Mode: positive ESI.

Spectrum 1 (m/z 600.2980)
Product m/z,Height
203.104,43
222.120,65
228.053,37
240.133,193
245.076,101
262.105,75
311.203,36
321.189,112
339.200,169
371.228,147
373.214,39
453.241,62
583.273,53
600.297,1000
Mass differences fit NH3 to 583.273. No confident formula. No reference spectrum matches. tR 0.9 min.

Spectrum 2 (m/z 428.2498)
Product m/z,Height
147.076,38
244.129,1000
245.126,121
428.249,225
Ion C19H34N5O6+, likely [M+H]+ of C19H33N5O6; structure open. Likely class: Polypeptides. A better scan would help confirm this. tR 1.0 min.
Candidates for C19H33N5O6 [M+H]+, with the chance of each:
CC(C)CC(NC(=O)C(C)N)C(=O)N1CCCC1C(=O)NC(CCC(N)=O)C(=O)O (in silico) 0.11
CCC(C)C(NC(=O)C(C)N)C(=O)N1CCCC1C(=O)NC(CCC(N)=O)C(=O)O (in silico) 0.06
something else 0.83
Fragment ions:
428.249 = C19H34N5O6+ (precursor)
245.126 = C9H17N4O4+ loss of C10H17NO2
244.129 = C10H18N3O4+ loss of C9H16N2O2

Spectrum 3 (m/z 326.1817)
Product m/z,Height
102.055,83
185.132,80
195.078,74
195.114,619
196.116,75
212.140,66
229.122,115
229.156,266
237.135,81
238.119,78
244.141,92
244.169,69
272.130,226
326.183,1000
By mass alone: 102.055 C4H8NO2+. No confident formula. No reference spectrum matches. tR 1.0 min.

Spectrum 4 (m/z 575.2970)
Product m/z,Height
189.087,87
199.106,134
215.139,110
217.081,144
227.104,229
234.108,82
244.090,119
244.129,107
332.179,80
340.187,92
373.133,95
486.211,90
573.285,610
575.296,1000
No confident formula. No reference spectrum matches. tR 1.7 min.

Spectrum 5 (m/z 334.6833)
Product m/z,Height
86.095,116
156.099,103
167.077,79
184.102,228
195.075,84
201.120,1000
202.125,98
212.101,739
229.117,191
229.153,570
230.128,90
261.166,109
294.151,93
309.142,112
By mass alone: 86.095 C5H12N+. No confident formula. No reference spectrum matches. tR 2.9 min.

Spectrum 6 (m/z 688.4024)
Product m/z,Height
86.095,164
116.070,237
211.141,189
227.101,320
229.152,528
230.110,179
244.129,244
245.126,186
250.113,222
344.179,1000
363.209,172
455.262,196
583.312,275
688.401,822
By mass alone: 116.070 C5H10NO2+, 86.095 C5H12N+. No confident formula. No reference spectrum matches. tR 4.1 min.

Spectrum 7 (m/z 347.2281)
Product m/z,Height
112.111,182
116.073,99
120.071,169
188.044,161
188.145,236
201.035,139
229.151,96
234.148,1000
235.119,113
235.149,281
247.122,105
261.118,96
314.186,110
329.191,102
Ion formula probably C20H31N2O3+. A better scan would help confirm this. tR 4.2 min.
Fragment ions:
234.148 = C14H20NO2+ loss of C6H11NO
188.145 = C13H18N+ loss of C7H13NO3
112.111 = C7H14N+

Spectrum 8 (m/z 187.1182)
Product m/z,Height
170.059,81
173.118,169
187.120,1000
Ion formula probably C10H16N2Na+. This ion alone may not settle the call. tR 4.3 min.

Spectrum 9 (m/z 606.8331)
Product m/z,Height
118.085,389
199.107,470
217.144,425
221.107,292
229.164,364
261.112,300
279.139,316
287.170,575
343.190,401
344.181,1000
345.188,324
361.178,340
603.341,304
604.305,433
By mass alone: 118.085 C5H12NO2+. No confident formula. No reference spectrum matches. tR 4.5 min.

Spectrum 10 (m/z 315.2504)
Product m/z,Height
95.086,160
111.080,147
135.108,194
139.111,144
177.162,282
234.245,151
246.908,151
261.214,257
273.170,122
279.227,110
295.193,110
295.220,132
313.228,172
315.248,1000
Mass differences fit 2 H2O to 279.227. By mass alone: 95.086 C7H11+. No confident formula. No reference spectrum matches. tR 6.2 min.

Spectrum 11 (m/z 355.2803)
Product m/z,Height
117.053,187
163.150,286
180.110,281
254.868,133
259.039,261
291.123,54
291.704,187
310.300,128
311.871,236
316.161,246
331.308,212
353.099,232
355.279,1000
By mass alone: 163.150 C12H19+, 117.053 C5H9O3+. No confident formula. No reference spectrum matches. tR 6.8 min.

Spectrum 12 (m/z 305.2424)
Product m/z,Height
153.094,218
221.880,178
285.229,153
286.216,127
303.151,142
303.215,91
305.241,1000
Ion formula probably C18H34NaO2+. This ion alone may not settle the call. tR 6.9 min.

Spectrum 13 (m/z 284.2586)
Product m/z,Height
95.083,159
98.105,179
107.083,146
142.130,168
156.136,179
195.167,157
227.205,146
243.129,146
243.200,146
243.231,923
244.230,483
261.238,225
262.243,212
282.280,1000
Ion formula probably C17H34NO2+. Some main peaks are unassigned, so the spectrum may be mixed. tR 7.3 min.

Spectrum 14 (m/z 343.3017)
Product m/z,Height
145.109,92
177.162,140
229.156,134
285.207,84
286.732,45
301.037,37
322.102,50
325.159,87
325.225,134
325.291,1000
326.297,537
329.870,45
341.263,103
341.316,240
Mass differences fit H2O to 325.291. Formula candidates: C24H39O+ (score 0.76, explains 46%). Assuming C24H39O+: main product ions: 325.291 C24H37+, 229.156 C16H21O+, 177.162 C13H21+. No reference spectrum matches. tR 7.9 min.

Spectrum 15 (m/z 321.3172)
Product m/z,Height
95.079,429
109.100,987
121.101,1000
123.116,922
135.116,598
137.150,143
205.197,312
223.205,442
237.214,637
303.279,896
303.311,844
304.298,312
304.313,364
Formula candidates: C22H41O+ (score 0.77, explains 57%). Assuming C22H41O+: main product ions: 223.205 C15H27O+, 205.197 C15H25+, 135.116 C10H15+, 123.116 C9H15+, 121.101 C9H13+, 109.100 C8H13+. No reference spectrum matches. tR 8.4 min.

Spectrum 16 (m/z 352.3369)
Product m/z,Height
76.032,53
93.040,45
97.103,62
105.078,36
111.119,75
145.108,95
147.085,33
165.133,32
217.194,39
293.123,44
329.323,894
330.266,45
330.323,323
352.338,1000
By mass alone: 111.119 C8H15+, 97.103 C7H13+. No confident formula. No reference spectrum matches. tR 9.4 min.

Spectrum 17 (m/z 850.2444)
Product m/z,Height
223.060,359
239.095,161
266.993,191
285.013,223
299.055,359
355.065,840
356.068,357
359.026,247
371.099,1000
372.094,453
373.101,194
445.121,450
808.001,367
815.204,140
Likely siloxane background ion. A better scan would help confirm this. tR 9.5 min.

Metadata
Species: Staphylococcus epidermidis
Mass spectrometer: maXis
Preparation in this study: Cultures in Tryptic Soy Broth, freeze-thawed to lyse cells, supernatant cleaned with Phree phospholipid removal plate using methanol, dried, resuspended in methanol with internal standard; LC-MS/MS on maXis qTOF.
Setting: healthy human skin isolate
Extract: methanol
Material: bacterial culture supernatant extract
Medium: Tryptic Soy Broth
Study: Staphylococcus healthy skin isolates
Accession: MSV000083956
